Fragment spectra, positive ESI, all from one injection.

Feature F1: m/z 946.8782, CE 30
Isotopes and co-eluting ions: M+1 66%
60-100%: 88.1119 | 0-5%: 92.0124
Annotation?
Tentative composition C60H116NO6+. Confidence 0.54. Retention 26.1 min.

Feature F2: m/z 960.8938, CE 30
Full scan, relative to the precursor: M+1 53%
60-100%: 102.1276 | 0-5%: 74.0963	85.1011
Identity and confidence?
Tentative composition C61H118NO6+. Confidence 0.59. Retention 26.1 min.

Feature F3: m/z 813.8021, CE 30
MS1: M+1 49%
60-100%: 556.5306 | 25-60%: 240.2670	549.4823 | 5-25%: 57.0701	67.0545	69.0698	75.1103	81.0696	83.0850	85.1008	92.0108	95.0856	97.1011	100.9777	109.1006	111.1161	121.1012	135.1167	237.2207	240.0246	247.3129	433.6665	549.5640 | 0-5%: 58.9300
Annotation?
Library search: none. Formula: undetermined. By mass alone: 135.1167 C10H15+, 121.1012 C9H13+, 111.1161 C8H15+, 109.1006 C8H13+, 97.1011 C7H13+, 95.0856 C7H11+, 85.1008 C6H13+, 83.0850 C6H11+, 81.0696 C6H9+, 69.0698 C5H9+, 67.0545 C5H7+, 57.0701 C4H9+. Retention 26.1 min.

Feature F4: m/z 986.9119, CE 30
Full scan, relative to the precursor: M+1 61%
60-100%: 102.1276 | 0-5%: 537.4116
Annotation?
Tentative composition C63H120NO6+. Confidence 0.74. Retention 26.1 min.

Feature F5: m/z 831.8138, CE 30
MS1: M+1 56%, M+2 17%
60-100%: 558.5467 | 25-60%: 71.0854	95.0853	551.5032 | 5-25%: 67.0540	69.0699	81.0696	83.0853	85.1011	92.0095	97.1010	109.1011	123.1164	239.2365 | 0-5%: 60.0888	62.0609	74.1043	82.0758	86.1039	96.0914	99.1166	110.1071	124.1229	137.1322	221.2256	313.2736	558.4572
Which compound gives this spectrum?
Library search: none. Formula: undetermined. By mass alone: 123.1164 C9H15+, 109.1011 C8H13+, 97.1010 C7H13+, 95.0853 C7H11+, 85.1011 C6H13+, 83.0853 C6H11+, 81.0696 C6H9+, 71.0854 C5H11+, 69.0699 C5H9+, 67.0540 C5H7+. Retention 26.1 min.

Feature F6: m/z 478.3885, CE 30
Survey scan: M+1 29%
60-100%: 88.1119 [C5H14N+]
Which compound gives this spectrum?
Tentative composition C29H52NO4+. Class: Steroids and steroid derivatives. Confidence 0.80. Retention 26.1 min.

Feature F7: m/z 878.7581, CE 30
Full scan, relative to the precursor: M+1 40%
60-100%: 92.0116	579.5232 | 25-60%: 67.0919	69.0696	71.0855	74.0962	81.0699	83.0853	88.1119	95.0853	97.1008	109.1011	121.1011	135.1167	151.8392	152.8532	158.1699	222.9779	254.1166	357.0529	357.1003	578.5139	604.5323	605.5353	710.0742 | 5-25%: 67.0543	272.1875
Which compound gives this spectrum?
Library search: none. Formula: undetermined. By mass alone: 135.1167 C10H15+, 121.1011 C9H13+, 109.1011 C8H13+, 97.1008 C7H13+, 95.0853 C7H11+, 88.1119 C5H14N+, 83.0853 C6H11+, 81.0699 C6H9+, 74.0962 C4H12N+, 71.0855 C5H11+, 69.0696 C5H9+, 67.0543 C5H7+. Retention 26.0 min.

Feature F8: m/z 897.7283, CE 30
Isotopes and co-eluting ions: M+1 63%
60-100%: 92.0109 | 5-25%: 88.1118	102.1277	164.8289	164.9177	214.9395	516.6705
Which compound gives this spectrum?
Tentative composition C55H102KO6+. Retention 26.2 min.

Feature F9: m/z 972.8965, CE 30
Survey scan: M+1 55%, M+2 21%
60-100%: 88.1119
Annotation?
Tentative composition C62H118NO6+. Confidence 0.59. Retention 26.1 min.

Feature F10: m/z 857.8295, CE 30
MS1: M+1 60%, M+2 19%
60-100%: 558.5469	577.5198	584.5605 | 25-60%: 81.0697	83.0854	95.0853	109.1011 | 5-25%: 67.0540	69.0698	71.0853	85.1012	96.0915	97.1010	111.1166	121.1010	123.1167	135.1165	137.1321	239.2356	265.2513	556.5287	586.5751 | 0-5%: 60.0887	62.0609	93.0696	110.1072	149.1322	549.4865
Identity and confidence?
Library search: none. Formula: undetermined. By mass alone: 137.1321 C10H17+, 135.1165 C10H15+, 123.1167 C9H15+, 121.1010 C9H13+, 111.1166 C8H15+, 109.1011 C8H13+, 97.1010 C7H13+, 95.0853 C7H11+, 85.1012 C6H13+, 83.0854 C6H11+, 81.0697 C6H9+, 71.0853 C5H11+, 69.0698 C5H9+, 67.0540 C5H7+. Retention 26.0 min.

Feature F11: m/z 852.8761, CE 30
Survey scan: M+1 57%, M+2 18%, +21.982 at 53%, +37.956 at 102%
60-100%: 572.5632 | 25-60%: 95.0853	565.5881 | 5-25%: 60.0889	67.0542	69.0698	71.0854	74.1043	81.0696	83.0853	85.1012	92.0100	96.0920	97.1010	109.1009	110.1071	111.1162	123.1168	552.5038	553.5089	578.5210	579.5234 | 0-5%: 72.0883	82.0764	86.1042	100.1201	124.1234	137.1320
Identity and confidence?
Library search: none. Formula: undetermined. By mass alone: 123.1168 C9H15+, 111.1162 C8H15+, 109.1009 C8H13+, 97.1010 C7H13+, 95.0853 C7H11+, 85.1012 C6H13+, 83.0853 C6H11+, 81.0696 C6H9+, 71.0854 C5H11+, 69.0698 C5H9+, 67.0542 C5H7+. Retention 26.1 min.

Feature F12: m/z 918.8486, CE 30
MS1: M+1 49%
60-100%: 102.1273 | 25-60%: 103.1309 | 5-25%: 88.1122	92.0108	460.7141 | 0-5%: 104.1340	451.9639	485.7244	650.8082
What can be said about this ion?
Tentative composition C58H112NO6+. This scan alone may not settle the call. Confidence 0.79. Retention 26.1 min.

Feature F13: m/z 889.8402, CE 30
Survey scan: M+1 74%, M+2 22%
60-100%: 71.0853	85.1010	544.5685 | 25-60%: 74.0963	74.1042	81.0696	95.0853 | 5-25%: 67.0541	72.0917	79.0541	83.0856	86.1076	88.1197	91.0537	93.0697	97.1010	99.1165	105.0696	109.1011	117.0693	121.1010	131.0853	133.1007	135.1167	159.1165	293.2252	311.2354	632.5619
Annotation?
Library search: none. Formula: undetermined. By mass alone: 159.1165 C12H15+, 135.1167 C10H15+, 133.1007 C10H13+, 131.0853 C10H11+, 121.1010 C9H13+, 117.0693 C9H9+, 109.1011 C8H13+, 105.0696 C8H9+, 99.1165 C7H15+, 97.1010 C7H13+, 95.0853 C7H11+, 93.0697 C7H9+, 91.0537 C7H7+, 85.1010 C6H13+, 83.0856 C6H11+, 81.0696 C6H9+, 79.0541 C6H7+, 74.0963 C4H12N+, 71.0853 C5H11+, 67.0541 C5H7+. Retention 26.0 min.

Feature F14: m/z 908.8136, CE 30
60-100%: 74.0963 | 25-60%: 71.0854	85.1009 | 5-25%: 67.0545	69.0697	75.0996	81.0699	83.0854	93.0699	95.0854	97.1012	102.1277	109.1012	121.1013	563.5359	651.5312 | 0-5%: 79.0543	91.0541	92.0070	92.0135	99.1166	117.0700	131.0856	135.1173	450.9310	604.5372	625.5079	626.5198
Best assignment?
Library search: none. Formula: undetermined. By mass alone: 121.1013 C9H13+, 109.1012 C8H13+, 102.1277 C6H16N+, 97.1012 C7H13+, 95.0854 C7H11+, 93.0699 C7H9+, 85.1009 C6H13+, 83.0854 C6H11+, 81.0699 C6H9+, 74.0963 C4H12N+, 71.0854 C5H11+, 69.0697 C5H9+, 67.0545 C5H7+. The spectrum may be mixed. Retention 26.2 min.

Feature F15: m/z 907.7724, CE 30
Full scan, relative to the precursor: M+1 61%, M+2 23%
60-100%: 907.7709 [C57H104NaO6+ precursor] | 25-60%: 603.5325	625.5170 | 5-25%: 67.0543 [C5H7+]	69.0699 [C5H9+]	74.0964	81.0700 [C6H9+]	83.0856 [C6H11+]	88.1122	92.0077	93.0700 [C7H9+]	95.0857 [C7H11+]	97.1011 [C7H13+]	102.1278	109.1011 [C8H13+]	121.1011 [C9H13+]	131.0862 [C10H11+]	135.1161 [C10H15+]	265.2517 [C18H33O+]	355.0348	586.5753	616.6432	750.6168 | 0-5%: 100.8647	207.0041	336.1500	341.2992	794.9894
Identity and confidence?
Ion C57H104NaO6+, likely [M+Na]+ of C57H104O6; structure open. Class: Glycerolipids. Confidence 0.91. Retention 26.1 min.

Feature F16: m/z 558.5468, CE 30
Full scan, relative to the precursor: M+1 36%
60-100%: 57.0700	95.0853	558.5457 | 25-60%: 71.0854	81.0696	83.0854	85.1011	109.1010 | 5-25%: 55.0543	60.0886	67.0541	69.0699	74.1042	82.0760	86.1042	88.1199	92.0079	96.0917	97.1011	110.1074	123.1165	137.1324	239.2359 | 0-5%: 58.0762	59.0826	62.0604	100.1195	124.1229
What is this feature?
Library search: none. Ranked ion formulas (unconfirmed): C34H72NO4+ (score 0.34, explains 79%). By mass alone: 137.1324 C10H17+, 123.1165 C9H15+, 109.1010 C8H13+, 97.1011 C7H13+, 95.0853 C7H11+, 85.1011 C6H13+, 83.0854 C6H11+, 81.0696 C6H9+, 71.0854 C5H11+, 69.0699 C5H9+, 67.0541 C5H7+, 62.0604 C2H8NO+, 57.0700 C4H9+, 55.0543 C4H7+. Retention 26.0 min.

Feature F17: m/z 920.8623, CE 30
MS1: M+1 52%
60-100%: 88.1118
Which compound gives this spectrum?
Tentative composition C58H114NO6+. Confidence 0.80. Retention 26.2 min.

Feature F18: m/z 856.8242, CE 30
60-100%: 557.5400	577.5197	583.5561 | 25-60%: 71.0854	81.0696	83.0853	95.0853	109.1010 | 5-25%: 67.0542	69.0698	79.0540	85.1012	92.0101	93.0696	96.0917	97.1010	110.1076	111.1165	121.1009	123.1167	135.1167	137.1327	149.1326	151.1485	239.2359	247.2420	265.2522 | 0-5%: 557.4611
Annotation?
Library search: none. Formula: undetermined. By mass alone: 149.1326 C11H17+, 137.1327 C10H17+, 135.1167 C10H15+, 123.1167 C9H15+, 121.1009 C9H13+, 111.1165 C8H15+, 109.1010 C8H13+, 97.1010 C7H13+, 95.0853 C7H11+, 93.0696 C7H9+, 85.1012 C6H13+, 83.0853 C6H11+, 81.0696 C6H9+, 79.0540 C6H7+, 71.0854 C5H11+, 69.0698 C5H9+, 67.0542 C5H7+. Retention 26.0 min.

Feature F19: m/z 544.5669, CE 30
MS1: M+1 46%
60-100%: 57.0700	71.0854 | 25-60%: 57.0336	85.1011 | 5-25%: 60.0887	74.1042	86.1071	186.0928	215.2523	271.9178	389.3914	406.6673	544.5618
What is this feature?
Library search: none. Formula: undetermined. By mass alone: 85.1011 C6H13+, 71.0854 C5H11+, 57.0700 C4H9+, 57.0336 C3H5O+. Retention 26.0 min.

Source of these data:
Species: Mus musculus
Acquired on: Thermo Q Exactive Orbitrap
Sample metadata: strain: 3T3-L1; dose: 100 uM; cobalamin: 500 nM; genotype: Bckdha knockout; time: 96 h; material: differentiated adipocytes (cultured cells); treatment: iso-FA 16:0[D7] tracer
Dataset: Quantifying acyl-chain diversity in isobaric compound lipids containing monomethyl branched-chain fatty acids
